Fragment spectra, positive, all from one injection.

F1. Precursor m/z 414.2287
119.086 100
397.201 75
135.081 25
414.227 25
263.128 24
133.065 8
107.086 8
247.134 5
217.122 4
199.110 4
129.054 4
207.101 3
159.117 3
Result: Ion C24H32NO5+, likely [M+NH4]+ of C24H28O5; structure open. Eluted at 0.9 min.
Peak assignments: m/z 119.086 C9H11+ | m/z 133.065 C9H9O+ | m/z 135.081 C9H11O+ | m/z 247.134 C15H19O3+ | m/z 263.128 C15H19O4+ | m/z 397.201 C24H29O5+ (NH3 lost) | m/z 414.227 precursor

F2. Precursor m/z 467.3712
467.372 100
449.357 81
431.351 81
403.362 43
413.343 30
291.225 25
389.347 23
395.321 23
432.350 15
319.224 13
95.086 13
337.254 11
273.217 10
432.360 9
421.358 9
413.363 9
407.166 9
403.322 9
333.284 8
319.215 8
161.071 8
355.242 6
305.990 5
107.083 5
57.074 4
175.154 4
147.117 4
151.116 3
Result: Best ion formula, uncertain: C28H51O5+. A better scan would help confirm this. Eluted at 1.2 min.

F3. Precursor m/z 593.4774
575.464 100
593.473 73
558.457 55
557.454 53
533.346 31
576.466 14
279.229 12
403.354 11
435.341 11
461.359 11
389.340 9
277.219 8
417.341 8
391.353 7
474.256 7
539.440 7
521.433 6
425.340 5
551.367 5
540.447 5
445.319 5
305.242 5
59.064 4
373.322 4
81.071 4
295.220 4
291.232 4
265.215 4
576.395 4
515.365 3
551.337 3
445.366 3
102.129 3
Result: Ion formula C36H65O6+; adduct and structure open. A better scan would help confirm this. Eluted at 1.9 min.
Peak assignments: m/z 279.229 C18H31O2+ | m/z 389.340 C26H45O2+ | m/z 403.354 C27H47O2+ | m/z 461.359 C29H49O4+ | m/z 521.433 C36H57O2+ (H8O4 lost) | m/z 557.454 C36H61O4+ (2 H2O lost) | m/z 575.464 C36H63O5+ (H2O lost) | m/z 593.473 precursor

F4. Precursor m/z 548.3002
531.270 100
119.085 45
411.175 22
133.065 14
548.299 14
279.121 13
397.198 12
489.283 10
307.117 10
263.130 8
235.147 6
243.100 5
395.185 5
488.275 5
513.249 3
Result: Ion C33H42NO6+, likely [M+NH4]+ of C33H38O6; structure open. Eluted at 2.3 min.
Peak assignments: m/z 119.085 C9H11+ | m/z 133.065 C9H9O+ | m/z 235.147 C18H19+ | m/z 243.100 C15H15O3+ | m/z 279.121 C15H19O5+ | m/z 307.117 C16H19O6+ | m/z 395.185 C24H27O5+ | m/z 397.198 C24H29O5+ | m/z 488.275 C31H38NO4+ (C2H4O2 lost) | m/z 531.270 C33H39O6+ (NH3 lost) | m/z 548.299 precursor

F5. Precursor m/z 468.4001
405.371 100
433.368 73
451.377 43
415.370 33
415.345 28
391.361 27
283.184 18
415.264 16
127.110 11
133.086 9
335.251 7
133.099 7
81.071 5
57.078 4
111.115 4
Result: Formula candidates: C28H54NO4+ (score 0.58, explains 47%). If C28H54NO4+: fragment formulas: 451.377 C28H51O4+, 433.368 C28H49O3+, 405.371 C27H49O2+. Neutral losses: NH3 to 451.377. Eluted at 2.6 min.

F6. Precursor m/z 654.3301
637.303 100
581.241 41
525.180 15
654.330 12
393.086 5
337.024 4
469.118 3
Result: Tentatively CC(C)(C)c1ccc(OP2(=O)OCC3(CO2)COP(=O)(Oc2ccc(C(C)(C)C)cc2C(C)(C)C)OC3)c(C(C)(C)C)c1 (C33H50O8P2, [M+NH4]+). Eluted at 2.6 min.
Peak assignments: m/z 393.086 C15H23O8P2+ | m/z 525.180 C25H35O8P2+ | m/z 581.241 C29H43O8P2+ (C4H11N lost) | m/z 637.303 C33H51O8P2+ (NH3 lost) | m/z 654.330 precursor
Possible structures for C33H50O8P2 [M+NH4]+ (probability): CC(C)(C)c1ccc(OP2(=O)OCC3(CO2)COP(=O)(Oc2ccc(C(C)(C)C)cc2C(C)(C)C)OC3)c(C(C)(C)C)c1 (0.63) | something else (0.37)

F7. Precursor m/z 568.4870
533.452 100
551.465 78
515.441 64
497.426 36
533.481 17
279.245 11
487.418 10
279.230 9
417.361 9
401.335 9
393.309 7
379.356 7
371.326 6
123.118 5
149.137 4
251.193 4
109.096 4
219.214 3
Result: Ion C34H66NO5+, likely [M+NH4]+ of C34H62O5; structure open. A better scan would help confirm this. Eluted at 3.0 min.
Peak assignments: m/z 279.230 C18H31O2+ | m/z 379.356 C25H47O2+ | m/z 533.452 C34H61O4+ (H2O + NH3 lost) | m/z 533.481 C34H63NO3+• | m/z 551.465 C34H63O5+ (NH3 lost)

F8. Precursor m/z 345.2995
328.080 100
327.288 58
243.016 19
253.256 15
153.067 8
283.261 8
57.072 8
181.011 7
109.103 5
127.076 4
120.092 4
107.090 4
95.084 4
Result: Ion formula C20H41O4+; adduct and structure open. Some main peaks are unassigned, so the spectrum may be mixed. Eluted at 3.1 min.

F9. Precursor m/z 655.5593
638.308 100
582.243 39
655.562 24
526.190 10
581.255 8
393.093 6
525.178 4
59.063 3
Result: Best ion formula, uncertain: C38H75N2O6+. This ion alone may not settle the call. Some main peaks are unassigned, so the spectrum may be mixed. Eluted at 3.1 min.

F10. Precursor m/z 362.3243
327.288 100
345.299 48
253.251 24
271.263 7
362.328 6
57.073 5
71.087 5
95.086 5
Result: Likely the lipid MG 17:0 (C20H40O4, [M+NH4]+). Eluted at 3.2 min.
Peak assignments: m/z 95.086 C7H11+ | m/z 253.251 C17H33O+ | m/z 271.263 C17H35O2+ (C3H9NO2 lost) | m/z 327.288 C20H39O3+ (H2O + NH3 lost) | m/z 345.299 C20H41O4+ (NH3 lost) | m/z 362.328 precursor

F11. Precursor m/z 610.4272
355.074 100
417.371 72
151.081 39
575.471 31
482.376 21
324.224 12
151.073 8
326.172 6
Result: Ion formula C34H60NO8+; adduct and structure open. A better scan would help confirm this. Eluted at 3.2 min.

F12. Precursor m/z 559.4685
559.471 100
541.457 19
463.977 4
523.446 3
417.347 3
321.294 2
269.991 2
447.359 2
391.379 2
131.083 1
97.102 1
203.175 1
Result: Best ion formula, uncertain: C36H63O4+. This ion alone may not settle the call. Eluted at 3.2 min.
Peak assignments: m/z 97.102 C7H13+ | m/z 541.457 C36H61O3+ (H2O lost) | m/z 559.471 precursor

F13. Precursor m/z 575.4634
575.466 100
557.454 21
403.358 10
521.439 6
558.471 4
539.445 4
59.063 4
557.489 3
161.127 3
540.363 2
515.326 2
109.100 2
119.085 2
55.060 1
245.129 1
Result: Best ion formula, uncertain: C36H63O5+. Eluted at 3.2 min.
Peak assignments: m/z 109.100 C8H13+ | m/z 119.085 C9H11+ | m/z 403.358 C27H47O2+ | m/z 539.445 C36H59O3+ (2 H2O lost) | m/z 557.454 C36H61O4+ (H2O lost) | m/z 575.466 precursor

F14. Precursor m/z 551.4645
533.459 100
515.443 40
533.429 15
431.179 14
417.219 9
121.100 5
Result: Best ion formula, uncertain: C34H63O5+. Eluted at 3.3 min.
Peak assignments: m/z 121.100 C9H13+ | m/z 515.443 C34H59O3+ (2 H2O lost) | m/z 533.459 C34H61O4+ (H2O lost)

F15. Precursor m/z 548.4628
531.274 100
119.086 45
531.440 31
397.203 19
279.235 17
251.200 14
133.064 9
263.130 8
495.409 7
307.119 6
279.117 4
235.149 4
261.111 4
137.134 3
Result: Neutral losses: NH3 to 531.440. By mass alone: 119.086 C9H11+. Eluted at 3.4 min.

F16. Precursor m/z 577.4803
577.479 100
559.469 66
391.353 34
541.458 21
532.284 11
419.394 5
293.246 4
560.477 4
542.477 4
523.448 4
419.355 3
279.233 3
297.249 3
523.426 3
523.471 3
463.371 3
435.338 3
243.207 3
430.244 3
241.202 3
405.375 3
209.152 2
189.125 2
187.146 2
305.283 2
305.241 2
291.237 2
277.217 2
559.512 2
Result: Ion formula C36H65O5+; adduct and structure open. A better scan would help confirm this. Eluted at 3.5 min.
Peak assignments: m/z 279.233 C18H31O2+ | m/z 293.246 C19H33O2+ | m/z 523.448 C36H59O2+ (3 H2O lost) | m/z 523.471 C33H63O4+ (C3H2O lost) | m/z 541.458 C36H61O3+ (2 H2O lost) | m/z 559.469 C36H63O4+ (H2O lost) | m/z 577.479 precursor

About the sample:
Species: Homo sapiens
Clinical group: metabolic syndrome
Time: visit 3
Material: plasma
Dataset: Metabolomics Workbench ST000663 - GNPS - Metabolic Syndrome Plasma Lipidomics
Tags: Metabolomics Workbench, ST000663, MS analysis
